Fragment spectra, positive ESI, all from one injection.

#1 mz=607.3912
over 15% | 439.2041 [C26H32O4P+ (loss of C12H24)] / 495.2667 [C30H40O4P+ (loss of C8H16)] / 551.3292 [C34H48O4P+ (loss of C4H8)]
Best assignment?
C38H56O4P+; most likely C38H55O4P as [M+H]+. No structure assigned. Confidence 0.88. Observed at 21.0 min.
Ranked candidates for C38H55O4P [M+H]+: CC(C)(C)c1ccc(OP(=O)(Oc2ccc(C(C)(C)C)cc2C(C)(C)C)Oc2ccc(C(C)(C)C)cc2C(C)(C)C)cc1 (in silico) (0.16); (2-tert-butylphenyl) bis(2,4-ditert-butylphenyl) phosphate, CC(C)(C)c1ccc(OP(=O)(Oc2ccccc2C(C)(C)C)Oc2ccc(C(C)(C)C)cc2C(C)(C)C)c(C(C)(C)C)c1 (0.04); none of these (0.80)

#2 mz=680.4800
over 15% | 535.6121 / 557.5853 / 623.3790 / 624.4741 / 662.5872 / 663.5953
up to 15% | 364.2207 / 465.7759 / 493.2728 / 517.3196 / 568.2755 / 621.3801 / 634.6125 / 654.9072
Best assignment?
Ion formula probably C42H67NO4P+. This ion alone may not settle the call. Much of the strong signal is not assigned to this ion. Observed at 21.0 min.

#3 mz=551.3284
over 15% | 439.2042 [C26H32O4P+ (loss of C8H16)] / 495.2668 [C30H40O4P+ (loss of C4H8)]
up to 15% | 383.1416 [C22H24O4P+ (loss of C12H24)] / 551.3288 [C34H48O4P+ (precursor)]
What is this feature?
C34H48O4P+; most likely C34H47O4P as [M+H]+. No structure assigned. Confidence 0.75. Observed at 21.1 min.
Ranked candidates for C34H47O4P [M+H]+: bis(2,4-ditert-butylphenyl) phenyl phosphate, CC(C)(C)c1ccc(OP(=O)(Oc2ccccc2)Oc2ccc(C(C)(C)C)cc2C(C)(C)C)c(C(C)(C)C)c1 (0.28); CC(C)(C)c1ccc(OP(=O)(Oc2ccc(C(C)(C)C)cc2)Oc2ccc(C(C)(C)C)cc2C(C)(C)C)cc1 (in silico) (0.03); none of these (0.69)

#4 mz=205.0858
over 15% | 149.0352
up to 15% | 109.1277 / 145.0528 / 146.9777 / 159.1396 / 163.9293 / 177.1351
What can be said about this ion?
Ion formula probably C12H13O3+. This scan alone may not settle the call. Much of the strong signal is not assigned to this ion. Observed at 21.1 min.

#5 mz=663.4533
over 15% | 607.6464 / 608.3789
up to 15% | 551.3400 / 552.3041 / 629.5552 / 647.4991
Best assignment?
Composition C42H64O4P+; not identified further. This scan alone may not settle the call. Much of the strong signal is not assigned to this ion. Observed at 21.2 min.

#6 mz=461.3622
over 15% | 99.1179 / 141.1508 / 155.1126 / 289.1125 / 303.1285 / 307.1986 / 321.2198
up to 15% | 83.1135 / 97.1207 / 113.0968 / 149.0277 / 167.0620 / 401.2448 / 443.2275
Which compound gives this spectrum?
Composition C29H49O4+; not identified further. This scan alone may not settle the call. Much of the strong signal is not assigned to this ion. Observed at 21.6 min.

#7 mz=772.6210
over 15% | 184.0597 [C8H10NO4+]
up to 15% | 631.6510 / 754.8248
Annotation?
Tentatively the lipid PC 36:0 (C44H88NO8P, [M+H-H2O]+). Confidence 0.69. Observed at 21.6 min.

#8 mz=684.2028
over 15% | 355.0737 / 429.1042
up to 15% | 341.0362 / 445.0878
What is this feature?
Likely siloxane background ion. This scan alone may not settle the call. Confidence 0.93. Observed at 21.6 min.

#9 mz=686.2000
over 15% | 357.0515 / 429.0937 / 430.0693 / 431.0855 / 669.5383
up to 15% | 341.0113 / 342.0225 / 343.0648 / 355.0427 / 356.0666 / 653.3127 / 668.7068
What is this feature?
Likely siloxane background ion. This scan alone may not settle the call. Confidence 0.93. Observed at 21.8 min.

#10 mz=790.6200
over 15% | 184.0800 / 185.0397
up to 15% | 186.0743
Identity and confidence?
Ion formula probably C47H84NO8+. This scan alone may not settle the call. Observed at 21.9 min.

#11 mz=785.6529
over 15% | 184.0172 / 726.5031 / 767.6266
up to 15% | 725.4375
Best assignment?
Composition C45H90N2O6P+; not identified further. This scan alone may not settle the call. Observed at 21.9 min.

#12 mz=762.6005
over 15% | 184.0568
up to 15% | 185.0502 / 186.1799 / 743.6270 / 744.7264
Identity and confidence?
Ion formula probably C42H85NO8P+. This scan alone may not settle the call. Observed at 21.9 min.

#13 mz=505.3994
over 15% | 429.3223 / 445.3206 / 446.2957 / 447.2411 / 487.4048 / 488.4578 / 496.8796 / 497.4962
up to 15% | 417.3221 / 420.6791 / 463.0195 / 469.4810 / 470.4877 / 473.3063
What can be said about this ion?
Ion formula probably C30H53N2O4+. This scan alone may not settle the call. Observed at 22.0 min.

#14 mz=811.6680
over 15% | 184.0395 [C11H6NO2+] / 753.6101 / 794.7452
up to 15% | 185.0318 [C3H10N2O5P+] / 752.5779
Which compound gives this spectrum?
C47H92N2O6P+; most likely C47H91N2O6P as [M+H]+. No structure assigned. This scan alone may not settle the call. Confidence 0.78. Observed at 22.0 min.

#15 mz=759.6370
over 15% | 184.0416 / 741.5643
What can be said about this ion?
Ion formula probably C43H88N2O6P+. This scan alone may not settle the call. Much of the strong signal is not assigned to this ion. Observed at 22.1 min.

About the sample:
Sample origin: Homo sapiens
Instrument: LTQ Velos ETD
Material: cerebrospinal fluid
Clinical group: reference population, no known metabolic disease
Method: LC-MS/MS lipidomics, positive mode
Study: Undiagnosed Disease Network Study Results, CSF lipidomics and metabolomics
